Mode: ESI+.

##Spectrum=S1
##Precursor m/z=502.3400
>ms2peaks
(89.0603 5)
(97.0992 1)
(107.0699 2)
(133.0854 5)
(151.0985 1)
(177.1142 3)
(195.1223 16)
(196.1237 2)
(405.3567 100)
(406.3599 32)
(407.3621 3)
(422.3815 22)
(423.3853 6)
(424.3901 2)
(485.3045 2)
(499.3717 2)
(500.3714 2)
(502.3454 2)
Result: [M+NH4]+ of C23H48O8S; a weak lead is CCCCCCCCCCCCCCCOCCOCCOCCOCCOS(=O)(=O)O or something close to it. Confidence 0.63. Retention time: 7.3 min.
Fragment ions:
  89.0603 C4H9O2+
  133.0854 C6H13O3+
  195.1223 C8H19O5+
  405.3567 C23H49O5+
  502.3454 C23H52NO8S+ precursor
Chance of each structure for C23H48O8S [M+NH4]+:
  0.63 CCCCCCCCCCCCCCCOCCOCCOCCOCCOS(=O)(=O)O
  0.37 not listed

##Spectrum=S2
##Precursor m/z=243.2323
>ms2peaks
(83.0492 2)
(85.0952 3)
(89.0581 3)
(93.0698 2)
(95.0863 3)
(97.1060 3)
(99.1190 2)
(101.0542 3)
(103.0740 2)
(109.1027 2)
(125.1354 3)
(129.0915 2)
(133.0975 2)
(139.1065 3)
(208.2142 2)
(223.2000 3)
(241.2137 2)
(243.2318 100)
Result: Ion C15H31O2+, likely [M+H]+ of C15H30O2; structure open. Retention time: 7.2 min.

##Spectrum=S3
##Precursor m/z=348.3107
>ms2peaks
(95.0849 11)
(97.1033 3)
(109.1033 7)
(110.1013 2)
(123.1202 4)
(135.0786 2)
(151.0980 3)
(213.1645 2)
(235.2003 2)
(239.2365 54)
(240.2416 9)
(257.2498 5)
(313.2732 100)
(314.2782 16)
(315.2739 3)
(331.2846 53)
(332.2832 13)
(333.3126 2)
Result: Tentatively the lipid MG 16:0 (C19H38O4, [M+NH4]+). Confidence 0.56. Retention time: 7.2 min.
Fragment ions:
  95.0849 C7H11+
  239.2365 C16H31O+
  313.2732 C19H37O3+
  331.2846 C19H39O4+

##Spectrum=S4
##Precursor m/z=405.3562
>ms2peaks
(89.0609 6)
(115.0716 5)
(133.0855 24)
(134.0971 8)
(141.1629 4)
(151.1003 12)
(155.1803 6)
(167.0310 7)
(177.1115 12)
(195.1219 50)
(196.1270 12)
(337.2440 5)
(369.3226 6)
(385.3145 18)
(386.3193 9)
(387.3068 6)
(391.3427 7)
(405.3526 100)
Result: Small ions: 155.1803 C11H23+, 141.1629 C10H21+, 134.0971 C9H12N+, 89.0609 C4H9O2+. No formula scored well. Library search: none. Retention time: 7.3 min.

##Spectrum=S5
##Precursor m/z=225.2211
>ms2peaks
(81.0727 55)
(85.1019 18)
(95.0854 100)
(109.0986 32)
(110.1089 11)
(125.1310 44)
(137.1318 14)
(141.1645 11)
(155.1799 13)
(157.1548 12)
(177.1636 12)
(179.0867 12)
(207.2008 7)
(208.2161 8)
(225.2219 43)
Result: Ion C15H29O+, likely [M+H]+ of C15H28O; structure open. Confidence 0.72. Retention time: 7.3 min.
Fragment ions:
  85.1019 C6H13+
  95.0854 C7H11+
  125.1310 C9H17+
  137.1318 C10H17+
  141.1645 C10H21+
  155.1799 C11H23+
  177.1636 C13H21+
  225.2219 C15H29O+ precursor
Chance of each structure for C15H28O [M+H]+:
  0.05 CC(CCO)C1CCC2C(C)CCCC12C
  0.05 4-methyl-6-(2,2,3-trimethylcyclopent-3-en-1-yl)hexan-3-ol, CCC(O)C(C)CCC1CC=C(C)C1(C)C
  0.05 2-[2-(2,2,3-trimethylcyclopent-3-en-1-yl)ethyl]pentan-1-ol, CCCC(CO)CCC1CC=C(C)C1(C)C
  0.85 not listed

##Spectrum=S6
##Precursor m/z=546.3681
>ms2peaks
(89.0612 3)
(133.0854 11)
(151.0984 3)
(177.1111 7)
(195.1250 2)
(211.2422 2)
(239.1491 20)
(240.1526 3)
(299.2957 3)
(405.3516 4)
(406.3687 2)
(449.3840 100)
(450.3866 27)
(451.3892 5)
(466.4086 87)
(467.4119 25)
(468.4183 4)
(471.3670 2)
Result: [M+NH4]+ of C25H52O9S; a weak lead is CCCCCCCCCCCCCCCOCCOCCOCCOCCOCCOS(=O)(=O)O or something close to it. Retention time: 7.3 min.

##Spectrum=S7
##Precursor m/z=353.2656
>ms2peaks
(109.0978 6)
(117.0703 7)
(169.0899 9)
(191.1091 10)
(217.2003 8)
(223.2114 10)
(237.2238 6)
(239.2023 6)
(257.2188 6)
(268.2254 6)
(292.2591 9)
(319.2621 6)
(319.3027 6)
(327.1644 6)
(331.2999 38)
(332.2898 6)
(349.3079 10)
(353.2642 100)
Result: Ion formula C19H38NaO4+; adduct and structure open. Another ion of the same compound would help confirm this. Retention time: 7.3 min.

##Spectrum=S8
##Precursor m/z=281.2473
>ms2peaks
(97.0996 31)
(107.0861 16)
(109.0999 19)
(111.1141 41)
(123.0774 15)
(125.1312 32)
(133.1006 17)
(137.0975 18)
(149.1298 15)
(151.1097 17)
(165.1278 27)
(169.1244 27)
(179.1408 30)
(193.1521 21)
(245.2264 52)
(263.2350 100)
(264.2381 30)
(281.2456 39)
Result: Tentatively the lipid FA 18:2 (C18H32O2, [M+H]+). Retention time: 7.3 min.

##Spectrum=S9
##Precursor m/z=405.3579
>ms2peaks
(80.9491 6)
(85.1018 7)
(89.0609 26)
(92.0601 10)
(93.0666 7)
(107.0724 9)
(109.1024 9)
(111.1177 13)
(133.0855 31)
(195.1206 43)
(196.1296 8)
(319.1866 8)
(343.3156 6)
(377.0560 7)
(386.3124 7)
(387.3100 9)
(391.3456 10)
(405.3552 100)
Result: Ion formula C23H49O5+; adduct and structure open. A better scan would help confirm this. Retention time: 7.3 min.

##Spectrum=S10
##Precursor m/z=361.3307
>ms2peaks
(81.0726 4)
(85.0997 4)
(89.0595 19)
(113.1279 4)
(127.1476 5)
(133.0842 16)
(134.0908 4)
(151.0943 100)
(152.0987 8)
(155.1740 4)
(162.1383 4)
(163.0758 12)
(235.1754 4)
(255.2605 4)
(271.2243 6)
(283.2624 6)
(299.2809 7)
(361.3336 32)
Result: Tentative composition C21H45O4+. A better scan would help confirm this. Some main peaks are unassigned, so the spectrum may be mixed. Retention time: 7.2 min.

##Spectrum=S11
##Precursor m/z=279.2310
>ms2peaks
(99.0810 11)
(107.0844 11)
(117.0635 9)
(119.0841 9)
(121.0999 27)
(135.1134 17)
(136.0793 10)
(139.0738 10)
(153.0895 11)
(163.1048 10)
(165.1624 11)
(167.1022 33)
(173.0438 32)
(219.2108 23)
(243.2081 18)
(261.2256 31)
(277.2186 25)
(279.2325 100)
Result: Ion formula C18H31O2+; adduct and structure open. Retention time: 7.3 min.

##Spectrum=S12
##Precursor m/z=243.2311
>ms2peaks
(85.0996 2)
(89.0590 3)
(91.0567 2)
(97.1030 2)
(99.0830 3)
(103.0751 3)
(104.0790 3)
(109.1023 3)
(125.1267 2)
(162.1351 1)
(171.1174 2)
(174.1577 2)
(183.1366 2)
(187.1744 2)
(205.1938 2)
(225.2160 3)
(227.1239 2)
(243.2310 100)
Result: Ion C15H31O2+, likely [M+H]+ of C15H30O2; structure open. Retention time: 7.3 min.

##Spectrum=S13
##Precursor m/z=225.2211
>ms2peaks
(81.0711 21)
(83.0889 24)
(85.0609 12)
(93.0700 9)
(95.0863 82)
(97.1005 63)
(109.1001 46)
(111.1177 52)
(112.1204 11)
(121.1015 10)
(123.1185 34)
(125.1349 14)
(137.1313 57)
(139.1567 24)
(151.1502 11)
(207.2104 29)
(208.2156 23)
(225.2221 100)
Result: Ion formula C15H29O+; adduct and structure open. A better scan would help confirm this. Confidence 0.98. Retention time: 7.3 min.
Fragment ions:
  93.0700 C7H9+
  95.0863 C7H11+
  97.1005 C7H13+
  109.1001 C8H13+
  111.1177 C8H15+
  121.1015 C9H13+
  137.1313 C10H17+
  207.2104 C15H27+
  225.2221 C15H29O+ precursor

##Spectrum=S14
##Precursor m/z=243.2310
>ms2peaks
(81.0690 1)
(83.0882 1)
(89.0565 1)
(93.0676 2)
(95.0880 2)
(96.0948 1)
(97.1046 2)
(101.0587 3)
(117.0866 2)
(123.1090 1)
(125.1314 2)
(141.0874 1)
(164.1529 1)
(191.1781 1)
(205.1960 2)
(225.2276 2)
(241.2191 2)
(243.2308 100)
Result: Ion formula C15H31O2+; adduct and structure open. Retention time: 7.3 min.

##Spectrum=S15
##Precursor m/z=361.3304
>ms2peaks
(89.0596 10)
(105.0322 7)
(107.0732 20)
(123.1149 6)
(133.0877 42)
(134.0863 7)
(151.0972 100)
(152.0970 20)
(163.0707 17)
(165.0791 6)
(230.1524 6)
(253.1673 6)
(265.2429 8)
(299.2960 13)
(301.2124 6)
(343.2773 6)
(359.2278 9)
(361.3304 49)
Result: Ion C21H45O4+, likely [M+H]+ of C21H44O4; structure open. Class: Organooxygen compounds. Confidence 0.84. Retention time: 7.2 min.
Fragment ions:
  151.0972 C6H15O4+
  299.2960 C19H39O2+
  361.3304 C21H45O4+ precursor
Chance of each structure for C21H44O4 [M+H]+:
  0.44 2-[2-(2-pentadecoxyethoxy)ethoxy]ethanol, CCCCCCCCCCCCCCCOCCOCCOCCO
  0.06 1-[2-[2-(2-heptoxyethoxy)ethoxy]ethoxy]octane, CCCCCCCCOCCOCCOCCOCCCCCCC
  0.05 1-[2-[2-(2-pentoxyethoxy)ethoxy]ethoxy]decane, CCCCCCCCCCOCCOCCOCCOCCCCC
  0.45 not listed

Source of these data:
Species: Homo sapiens
MS platform: maXis
Preparation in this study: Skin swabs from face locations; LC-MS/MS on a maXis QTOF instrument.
Sample metadata: time: day 1, 24 hours after first use; treatment: Colgate facial cleanser; material: facial skin swab
Project: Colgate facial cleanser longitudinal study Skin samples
